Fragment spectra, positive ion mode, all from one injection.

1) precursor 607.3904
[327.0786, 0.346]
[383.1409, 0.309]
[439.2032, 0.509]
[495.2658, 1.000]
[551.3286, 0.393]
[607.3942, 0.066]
C38H56O4P+; most likely C38H55O4P as [M+H]+. No structure assigned. It comes off at 6.7 min.
Possible structures for C38H55O4P [M+H]+ (probability): CC(C)(C)c1ccc(OP(=O)(Oc2ccc(C(C)(C)C)cc2C(C)(C)C)Oc2ccc(C(C)(C)C)cc2C(C)(C)C)cc1 (in silico), p=16% | (2-tert-butylphenyl) bis(2,4-ditert-butylphenyl) phosphate, CC(C)(C)c1ccc(OP(=O)(Oc2ccccc2C(C)(C)C)Oc2ccc(C(C)(C)C)cc2C(C)(C)C)c(C(C)(C)C)c1, p=4% | not listed, p=80%
Annotated peaks: 327.0786 C18H16O4P+ | 383.1409 C22H24O4P+ | 439.2032 C26H32O4P+ loss of C12H24 | 495.2658 C30H40O4P+ loss of C8H16 | 551.3286 C34H48O4P+ loss of C4H8 | 607.3942 C38H56O4P+ (precursor)

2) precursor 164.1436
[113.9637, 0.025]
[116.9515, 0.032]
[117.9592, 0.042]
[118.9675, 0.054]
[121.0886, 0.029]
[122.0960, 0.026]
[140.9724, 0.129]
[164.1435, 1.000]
Losses from the precursor: C3H6 to 122.0960. Fragments with one fitting formula: 122.0960 C8H12N+. It comes off at 7.9 min.

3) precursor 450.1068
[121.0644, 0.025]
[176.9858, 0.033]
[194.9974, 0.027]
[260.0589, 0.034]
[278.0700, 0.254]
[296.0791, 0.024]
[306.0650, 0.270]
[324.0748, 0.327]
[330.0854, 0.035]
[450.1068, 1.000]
Ranked ion formulas (unconfirmed): C17H24NO11S+ (83% of fragment height). Assuming C17H24NO11S+: fragments: 330.0854 C10H20NO9S+, 324.0748 C11H18NO8S+, 306.0650 C11H16NO7S+, 296.0791 C10H18NO7S+, 278.0700 C10H16NO6S+, 260.0589 C10H14NO5S+, 176.9858 C5H5O5S+, 121.0644 C8H9O+. It comes off at 2.0 min.

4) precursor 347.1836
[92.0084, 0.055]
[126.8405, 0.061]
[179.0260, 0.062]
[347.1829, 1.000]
Tentative composition C18H28NaO5+. Another ion of the same compound would help confirm this. It comes off at 5.1 min.

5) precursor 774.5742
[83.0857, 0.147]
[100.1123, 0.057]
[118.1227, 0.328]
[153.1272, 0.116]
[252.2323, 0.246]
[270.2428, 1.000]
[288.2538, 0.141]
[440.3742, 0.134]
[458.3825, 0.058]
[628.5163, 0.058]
[M+H]+ of C42H79NO11; a weak lead is Rhizoleucinoside, CCCCCCCC(CC(=O)NC(CO)CC(C)C)OC(=O)CC(CCCCCCC)OC(=O)CC(CCCCCCC)OC1OC(C)C(O)C(O)C1O or something close to it. Likely class: Fatty Acyls. It comes off at 5.9 min.
Possible structures for C42H79NO11 [M+H]+ (probability): Rhizoleucinoside, CCCCCCCC(CC(=O)NC(CO)CC(C)C)OC(=O)CC(CCCCCCC)OC(=O)CC(CCCCCCC)OC1OC(C)C(O)C(O)C1O, p=53% | not listed, p=47%
Annotated peaks: 83.0857 C6H11+ | 100.1123 C6H14N+ | 118.1227 C6H16NO+ | 153.1272 C10H17O+ | 252.2323 C16H30NO+ | 270.2428 C16H32NO2+ | 288.2538 C16H34NO3+ | 440.3742 C26H50NO4+ | 458.3825 C26H52NO5+ | 628.5163 C36H70NO7+ loss of C6H10O4

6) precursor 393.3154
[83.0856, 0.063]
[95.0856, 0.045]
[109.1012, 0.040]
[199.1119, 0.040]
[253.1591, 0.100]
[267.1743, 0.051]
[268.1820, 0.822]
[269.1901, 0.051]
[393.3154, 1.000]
Tentatively Ergosta-4,6,8(14),22-tetraen-3-one, CC(C)C(C)C=CC(C)C1CCC2=C3C=CC4=CC(=O)CCC4(C)C3CCC21C (C28H40O, [M+H]+). It comes off at 6.5 min.
Possible structures for C28H40O [M+H]+ (probability): Ergosta-4,6,8(14),22-tetraen-3-one, CC(C)C(C)C=CC(C)C1CCC2=C3C=CC4=CC(=O)CCC4(C)C3CCC21C, p=53% | not listed, p=47%
Annotated peaks: 83.0856 C6H11+ | 95.0856 C7H11+ | 109.1012 C8H13+ | 199.1119 C14H15O+ loss of C14H26 | 253.1591 C18H21O+ loss of C10H20 | 267.1743 C19H23O+ loss of C9H18 | 268.1820 C19H24O+• | 269.1901 C19H25O+ loss of C9H16 | 393.3154 C28H41O+ (precursor)

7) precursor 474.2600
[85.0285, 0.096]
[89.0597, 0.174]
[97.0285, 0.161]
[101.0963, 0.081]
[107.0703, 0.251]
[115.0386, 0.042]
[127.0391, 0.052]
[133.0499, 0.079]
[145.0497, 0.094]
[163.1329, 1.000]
Ranked ion formulas (unconfirmed): C21H42NNaO7P+ (93% of fragment height); C25H36N3O6+ (93% of fragment height); C23H41NO7P+ (93% of fragment height). The first would be C21H42NO7P as [M+Na]+. Assuming C21H42NNaO7P+: fragments: 163.1329 C8H19O3+, 145.0497 C6H9O4+, 133.0499 C5H9O4+, 127.0391 C6H7O3+, 115.0386 C5H7O3+, 107.0703 C4H11O3+, 101.0963 C6H13O+, 97.0285 C5H5O2+, 89.0597 C4H9O2+, 85.0285 C4H5O2+. It comes off at 2.2 min.

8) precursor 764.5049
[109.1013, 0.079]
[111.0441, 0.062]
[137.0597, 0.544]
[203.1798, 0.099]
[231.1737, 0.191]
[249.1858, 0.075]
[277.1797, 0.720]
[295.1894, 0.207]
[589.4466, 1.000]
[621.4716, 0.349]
Fragments with one fitting formula: 111.0441 C6H7O2+, 109.1013 C8H13+. It comes off at 6.6 min.

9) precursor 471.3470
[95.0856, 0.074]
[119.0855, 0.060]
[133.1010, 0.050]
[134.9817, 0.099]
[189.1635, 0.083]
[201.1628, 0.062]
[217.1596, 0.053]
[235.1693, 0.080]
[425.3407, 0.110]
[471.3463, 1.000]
Likely enoxolone, CC1(C(=O)O)CCC2(C)CCC3(C)C(=CC(=O)C4C5(C)CCC(O)C(C)(C)C5CCC43C)C2C1 (C30H46O4, [M+H]+). It comes off at 5.2 min.
Possible structures for C30H46O4 [M+H]+ (probability): enoxolone, CC1(C(=O)O)CCC2(C)CCC3(C)C(=CC(=O)C4C5(C)CCC(O)C(C)(C)C5CCC43C)C2C1, p=83% | not listed, p=17%
Annotated peaks: 95.0856 C7H11+ | 119.0855 C9H11+ | 133.1010 C10H13+ | 189.1635 C14H21+ | 201.1628 C15H21+ | 217.1596 C15H21O+ | 235.1693 C15H23O2+ | 425.3407 C29H45O2+ loss of CH2O2 | 471.3463 C30H47O4+ (precursor)

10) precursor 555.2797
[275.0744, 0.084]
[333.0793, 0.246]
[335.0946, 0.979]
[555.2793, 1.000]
C26H44NaO11+; most likely C26H44O11 as [M+Na]+. No structure assigned. It comes off at 3.1 min.
Annotated peaks: 275.0744 C9H16NaO8+ | 333.0793 C11H18NaO10+ | 335.0946 C11H20NaO10+ | 555.2793 C26H44NaO11+ (precursor)

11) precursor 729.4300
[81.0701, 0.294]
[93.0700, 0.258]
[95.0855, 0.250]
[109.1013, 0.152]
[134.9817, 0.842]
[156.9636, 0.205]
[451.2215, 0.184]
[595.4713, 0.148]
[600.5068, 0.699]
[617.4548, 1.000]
Fragments with one fitting formula: 109.1013 C8H13+, 95.0855 C7H11+, 93.0700 C7H9+, 81.0701 C6H9+. It comes off at 7.7 min.

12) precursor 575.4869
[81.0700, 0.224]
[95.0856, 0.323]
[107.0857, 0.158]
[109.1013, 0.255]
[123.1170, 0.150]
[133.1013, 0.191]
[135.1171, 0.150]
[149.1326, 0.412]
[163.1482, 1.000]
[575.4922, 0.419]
Ranked ion formulas (unconfirmed): C33H67O7+ (100% of fragment height); C37H67O2S+ (100% of fragment height). Fragments with one fitting formula: 163.1482 C12H19+, 149.1326 C11H17+, 135.1171 C10H15+, 133.1013 C10H13+, 123.1170 C9H15+, 109.1013 C8H13+, 107.0857 C8H11+, 95.0856 C7H11+, 81.0700 C6H9+. It comes off at 6.4 min.

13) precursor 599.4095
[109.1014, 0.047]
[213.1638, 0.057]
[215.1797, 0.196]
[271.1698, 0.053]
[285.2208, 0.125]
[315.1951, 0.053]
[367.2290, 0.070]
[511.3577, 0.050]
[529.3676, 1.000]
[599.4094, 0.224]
Tentative composition C40H55O4+. It comes off at 6.0 min.
Annotated peaks: 109.1014 C8H13+ | 213.1638 C16H21+ | 215.1797 C16H23+ | 271.1698 C18H23O2+ | 285.2208 C20H29O+ | 315.1951 C20H27O3+ | 511.3577 C36H47O2+ loss of C4H8O2 | 529.3676 C36H49O3+ loss of C4H6O | 599.4094 C40H55O4+ (precursor)

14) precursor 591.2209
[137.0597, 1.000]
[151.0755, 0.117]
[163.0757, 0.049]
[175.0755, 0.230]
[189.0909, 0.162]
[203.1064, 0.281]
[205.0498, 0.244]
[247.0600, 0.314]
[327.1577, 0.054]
Ranked ion formulas (unconfirmed): C26H40O13P+ (100% of fragment height); C31H36NaO10+ (100% of fragment height); C33H35O10+ (100% of fragment height). It comes off at 4.8 min.

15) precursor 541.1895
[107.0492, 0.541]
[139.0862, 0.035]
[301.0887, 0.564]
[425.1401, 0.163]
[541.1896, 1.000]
C23H34NaO13+; most likely C23H34O13 as [M+Na]+. No structure assigned. This scan alone may not settle the call. It comes off at 2.1 min.
Annotated peaks: 107.0492 C7H7O+ | 301.0887 C11H18NaO8+ | 425.1401 C18H26NaO10+ loss of C5H8O3 | 541.1896 C23H34NaO13+ (precursor)

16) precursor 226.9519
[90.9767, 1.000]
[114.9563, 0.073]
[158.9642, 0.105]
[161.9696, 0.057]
Reads as inorganic or metal-containing ion. It comes off at 7.7 min.

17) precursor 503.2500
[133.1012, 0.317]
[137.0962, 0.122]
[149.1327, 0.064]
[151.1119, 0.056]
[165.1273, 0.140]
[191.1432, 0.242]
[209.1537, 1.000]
[M+H]+ of C24H38O11; a weak lead is CC1=C(C=CC(C)OC2OC(COC3OCC(O)C(O)C3O)C(O)C(O)C2O)C(C)(C)CC(=O)C1 or something close to it. Likely class: Fatty Acyls. It comes off at 2.5 min.
Possible structures for C24H38O11 [M+H]+ (probability): CC1=C(C=CC(C)OC2OC(COC3OCC(O)C(O)C3O)C(O)C(O)C2O)C(C)(C)CC(=O)C1, p=25% | CC1=CC(=O)CC(C)(C)C1C=CC(C)OC1OC(COC2OC(CO)C(O)C2O)C(O)C(O)C1O, p=7% | CC1=C(C=CC(C)OC2OC(CO)C(O)C(O)C2OC2OCC(O)(CO)C2O)C(C)(C)CC(=O)C1, p=5% | 3-Oxo-alpha-ionol 9-[apiosyl-(1->6)-glucoside], CC1=CC(=O)CC(C)(C)C1C=CC(C)OC1OC(COC2OCC(O)(CO)C2O)C(O)C(O)C1O, p=3% | not listed, p=60%
Annotated peaks: 133.1012 C10H13+ | 137.0962 C9H13O+ | 149.1327 C11H17+ | 151.1119 C10H15O+ | 165.1273 C11H17O+ | 191.1432 C13H19O+ | 209.1537 C13H21O2+

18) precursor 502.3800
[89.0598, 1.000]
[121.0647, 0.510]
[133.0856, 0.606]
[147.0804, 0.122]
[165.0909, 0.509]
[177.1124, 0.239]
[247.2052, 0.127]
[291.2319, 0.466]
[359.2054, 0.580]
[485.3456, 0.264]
Fragments with one fitting formula: 89.0598 C4H9O2+. Often a marker: 89.0598 (polyethylene glycol unit); isomers are possible. It comes off at 5.4 min.

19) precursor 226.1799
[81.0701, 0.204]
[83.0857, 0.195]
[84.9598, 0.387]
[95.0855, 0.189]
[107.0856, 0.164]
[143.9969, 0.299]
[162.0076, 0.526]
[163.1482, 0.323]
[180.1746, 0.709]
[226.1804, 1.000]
Tentative composition C13H24NO2+. It comes off at 3.7 min.
Annotated peaks: 81.0701 C6H9+ loss of C7H15NO2 | 83.0857 C6H11+ loss of C7H13NO2 | 95.0855 C7H11+ loss of C6H13NO2 | 107.0856 C8H11+ loss of C5H13NO2 | 163.1482 C12H19+ loss of CH5NO2 | 180.1746 C12H22N+ loss of CH2O2 | 226.1804 C13H24NO2+ (precursor)

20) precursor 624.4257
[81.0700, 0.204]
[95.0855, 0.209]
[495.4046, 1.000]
Tentative composition C31H63NO9P+. It comes off at 5.2 min.
Annotated peaks: 81.0700 C6H9+ | 95.0855 C7H11+ | 495.4046 C30H55O5+ loss of CH8NO4P

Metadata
Source: Cucumis melo
Acquired on: q-exactive
Sample: time: 45 days plant; treatment: untreated seeds (control); material: root
Study: Bacterized plants 2 - control and 3610
Keywords: Bacillus, melon
MassIVE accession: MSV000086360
